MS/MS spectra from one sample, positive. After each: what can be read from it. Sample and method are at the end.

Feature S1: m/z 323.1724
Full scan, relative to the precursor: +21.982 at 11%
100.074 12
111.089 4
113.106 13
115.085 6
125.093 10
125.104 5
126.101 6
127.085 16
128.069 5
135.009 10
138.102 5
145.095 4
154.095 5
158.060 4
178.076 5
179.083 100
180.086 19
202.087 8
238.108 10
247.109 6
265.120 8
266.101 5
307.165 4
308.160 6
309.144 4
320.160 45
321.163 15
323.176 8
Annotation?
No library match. No confident formula. Small ions: 126.101 C6H12N3+, 113.106 C6H13N2+. Elutes at 16.4 min. Collision energy 23.

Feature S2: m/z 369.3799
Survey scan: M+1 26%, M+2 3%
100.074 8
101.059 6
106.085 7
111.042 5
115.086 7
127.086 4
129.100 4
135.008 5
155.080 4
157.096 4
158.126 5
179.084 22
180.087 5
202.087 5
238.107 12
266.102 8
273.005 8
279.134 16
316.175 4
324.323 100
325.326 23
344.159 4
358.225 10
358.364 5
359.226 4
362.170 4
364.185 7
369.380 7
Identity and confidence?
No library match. Formula candidates: C23H49N2O+ (score 0.09, explains 31%). Neutral losses: C2H7N to 324.323. Small ions: 115.086 C5H11N2O+, 106.085 C4H12NO2+, 101.059 C5H9O2+. Elutes at 16.6 min. Collision energy 27.

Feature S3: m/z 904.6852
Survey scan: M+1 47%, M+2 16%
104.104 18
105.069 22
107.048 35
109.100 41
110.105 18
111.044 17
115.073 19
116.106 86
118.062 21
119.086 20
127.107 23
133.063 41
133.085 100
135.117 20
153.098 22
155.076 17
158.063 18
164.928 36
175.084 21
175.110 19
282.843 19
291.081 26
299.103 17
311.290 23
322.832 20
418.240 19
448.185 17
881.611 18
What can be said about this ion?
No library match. No confident formula. Small ions: 109.100 C8H13+, 107.048 C7H7O+, 105.069 C8H9+. Elutes at 16.6 min. Collision energy 70.

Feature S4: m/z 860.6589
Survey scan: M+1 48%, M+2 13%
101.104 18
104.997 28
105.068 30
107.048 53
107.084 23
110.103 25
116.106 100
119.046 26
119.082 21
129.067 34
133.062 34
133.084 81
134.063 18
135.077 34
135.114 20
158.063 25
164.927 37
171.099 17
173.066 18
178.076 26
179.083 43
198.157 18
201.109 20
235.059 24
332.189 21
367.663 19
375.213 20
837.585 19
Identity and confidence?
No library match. No confident formula. Small ions: 116.106 C6H14NO+, 107.084 C8H11+, 105.068 C8H9+. Elutes at 16.6 min. Collision energy 66.

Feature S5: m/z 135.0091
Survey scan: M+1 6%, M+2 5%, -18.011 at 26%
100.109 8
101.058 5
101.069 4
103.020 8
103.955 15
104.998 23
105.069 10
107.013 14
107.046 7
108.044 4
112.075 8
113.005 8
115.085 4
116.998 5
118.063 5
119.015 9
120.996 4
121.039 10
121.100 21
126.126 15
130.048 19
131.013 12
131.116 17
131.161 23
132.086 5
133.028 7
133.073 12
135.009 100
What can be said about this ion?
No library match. No confident formula. Neutral losses: H2O to 116.998, CO to 107.013, CH2O to 104.998. Elutes at 16.3 min. Collision energy 8.

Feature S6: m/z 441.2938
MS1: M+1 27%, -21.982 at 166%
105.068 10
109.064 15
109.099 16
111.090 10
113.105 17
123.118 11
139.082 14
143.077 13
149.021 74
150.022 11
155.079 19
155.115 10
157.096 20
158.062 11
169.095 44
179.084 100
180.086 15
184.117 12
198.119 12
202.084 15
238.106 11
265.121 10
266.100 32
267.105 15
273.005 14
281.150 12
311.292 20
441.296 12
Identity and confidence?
Tentative composition C26H42NaO4+. This ion alone may not settle the call. Some main peaks are unassigned, so the spectrum may be mixed. Elutes at 16.7 min. Collision energy 33.

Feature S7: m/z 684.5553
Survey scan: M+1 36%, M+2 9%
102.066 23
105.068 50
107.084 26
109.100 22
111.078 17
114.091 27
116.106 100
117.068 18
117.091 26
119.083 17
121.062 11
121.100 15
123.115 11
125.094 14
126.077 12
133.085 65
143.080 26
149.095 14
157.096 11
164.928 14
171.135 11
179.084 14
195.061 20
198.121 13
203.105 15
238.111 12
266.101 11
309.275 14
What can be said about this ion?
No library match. No confident formula. Small ions: 149.095 C10H13O+, 143.080 C6H11N2O2+, 121.100 C9H13+, 117.091 C6H13O2+, 114.091 C6H12NO+, 109.100 C8H13+, 107.084 C8H11+. Elutes at 16.6 min. Collision energy 52.3.

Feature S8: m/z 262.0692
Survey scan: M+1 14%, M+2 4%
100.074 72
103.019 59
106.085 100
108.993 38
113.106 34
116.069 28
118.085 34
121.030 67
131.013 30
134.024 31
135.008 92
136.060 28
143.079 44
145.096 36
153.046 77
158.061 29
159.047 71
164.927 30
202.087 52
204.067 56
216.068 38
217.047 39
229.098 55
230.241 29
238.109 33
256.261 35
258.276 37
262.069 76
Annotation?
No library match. No confident formula. Neutral losses: CH3NO to 217.047. Small ions: 145.096 C6H13N2O2+, 118.085 C5H12NO2+, 113.106 C6H13N2+, 106.085 C4H12NO2+. Elutes at 16.4 min. Collision energy 18.5.

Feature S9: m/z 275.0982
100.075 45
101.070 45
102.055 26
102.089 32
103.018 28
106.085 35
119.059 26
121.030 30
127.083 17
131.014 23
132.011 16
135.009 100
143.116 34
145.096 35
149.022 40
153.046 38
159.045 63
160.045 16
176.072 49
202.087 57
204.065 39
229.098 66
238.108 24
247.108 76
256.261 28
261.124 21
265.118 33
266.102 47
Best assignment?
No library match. No confident formula. Small ions: 145.096 C6H13N2O2+, 119.059 C7H7N2+, 106.085 C4H12NO2+, 102.055 C4H8NO2+, 101.070 C4H9N2O+. Elutes at 16.5 min. Collision energy 20.

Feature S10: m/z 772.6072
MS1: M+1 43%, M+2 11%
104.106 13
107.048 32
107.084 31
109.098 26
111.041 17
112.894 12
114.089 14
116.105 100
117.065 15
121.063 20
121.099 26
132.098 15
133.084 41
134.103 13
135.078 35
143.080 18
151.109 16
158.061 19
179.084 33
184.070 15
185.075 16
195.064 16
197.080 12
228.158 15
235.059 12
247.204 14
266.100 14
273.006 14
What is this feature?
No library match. No confident formula. Small ions: 143.080 C6H11N2O2+, 121.099 C9H13+, 107.084 C8H11+, 104.106 C5H14NO+. Elutes at 16.6 min. Collision energy 59.

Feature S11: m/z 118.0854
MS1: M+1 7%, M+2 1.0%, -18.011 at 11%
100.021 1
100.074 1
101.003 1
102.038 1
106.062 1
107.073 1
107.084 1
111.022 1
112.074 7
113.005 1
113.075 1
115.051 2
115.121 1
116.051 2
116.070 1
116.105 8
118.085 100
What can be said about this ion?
Composition C5H12NO2+; not identified further. This scan alone may not settle the call. Elutes at 16.5 min. Collision energy 7.

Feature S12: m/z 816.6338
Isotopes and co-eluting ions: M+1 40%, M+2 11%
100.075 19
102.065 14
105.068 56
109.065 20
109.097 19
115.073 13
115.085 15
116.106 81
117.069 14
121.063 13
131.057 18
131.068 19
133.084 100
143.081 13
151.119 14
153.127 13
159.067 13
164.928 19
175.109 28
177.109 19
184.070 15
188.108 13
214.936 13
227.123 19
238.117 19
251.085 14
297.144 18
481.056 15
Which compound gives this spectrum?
Tentative composition C42H90NO13+. The call may need more than this one scan. (p = 0.67). Elutes at 16.6 min. Collision energy 63.
Peak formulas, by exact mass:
  m/z 297.144 C19H21O3+
  m/z 238.117 C13H18O4+•
  m/z 159.067 C10H9NO+•
  m/z 153.127 C10H17O+
  m/z 133.084 C6H13O3+
  m/z 121.063 C8H9O+
  m/z 117.069 C9H9+
  m/z 109.065 C7H9O+
  m/z 105.068 C8H9+

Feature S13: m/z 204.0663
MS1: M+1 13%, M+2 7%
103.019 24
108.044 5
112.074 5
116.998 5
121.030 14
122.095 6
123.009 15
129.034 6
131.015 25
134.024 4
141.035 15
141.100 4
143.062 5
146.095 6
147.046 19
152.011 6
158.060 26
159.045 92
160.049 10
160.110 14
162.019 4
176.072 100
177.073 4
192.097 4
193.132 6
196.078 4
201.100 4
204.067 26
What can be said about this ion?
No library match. Formula candidates: C8H14NO3S+ (score 0.58, explains 55%). Assuming C8H14NO3S+: assigned ions: 176.072 C7H14NO2S+, 159.045 C7H11O2S+, 147.046 C6H11O2S+, 141.035 C7H9OS+, 131.015 C5H7O2S+, 123.009 C3H7O3S+, 122.095 C8H12N+, 121.030 C4H9O2S+, 112.074 C6H10NO+, 108.044 C6H6NO+, 103.019 C4H7OS+. Neutral losses: CO to 176.072, CH3NO to 159.045, CH2O2 to 158.060. Elutes at 16.5 min. Collision energy 14.

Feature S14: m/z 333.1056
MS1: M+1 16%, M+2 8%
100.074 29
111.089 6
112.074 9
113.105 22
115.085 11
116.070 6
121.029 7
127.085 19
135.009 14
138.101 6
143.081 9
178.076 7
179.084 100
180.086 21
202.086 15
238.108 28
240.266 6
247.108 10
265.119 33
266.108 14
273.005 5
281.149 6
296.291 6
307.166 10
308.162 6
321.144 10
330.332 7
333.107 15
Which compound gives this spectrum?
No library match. No confident formula. Small ions: 138.101 C7H12N3+, 116.070 C5H10NO2+, 113.105 C6H13N2+. Elutes at 16.4 min. Collision energy 24.

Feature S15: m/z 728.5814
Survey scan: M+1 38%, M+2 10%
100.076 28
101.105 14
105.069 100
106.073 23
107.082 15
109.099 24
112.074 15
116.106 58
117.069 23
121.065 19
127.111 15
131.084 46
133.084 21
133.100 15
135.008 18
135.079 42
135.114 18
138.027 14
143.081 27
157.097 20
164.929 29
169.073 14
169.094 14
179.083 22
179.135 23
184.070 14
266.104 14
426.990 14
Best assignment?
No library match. No confident formula. Small ions: 133.100 C10H13+, 131.084 C10H11+, 121.065 C8H9O+, 117.069 C9H9+, 105.069 C8H9+. Elutes at 16.6 min. Collision energy 56.

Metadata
Species: Homo sapiens
Acquired on: Agilent 6550 QTOF
Run details: method: HILIC positive mode; material: follicular fluid; sample source: Follicular fluid; fertility status: Control
Project: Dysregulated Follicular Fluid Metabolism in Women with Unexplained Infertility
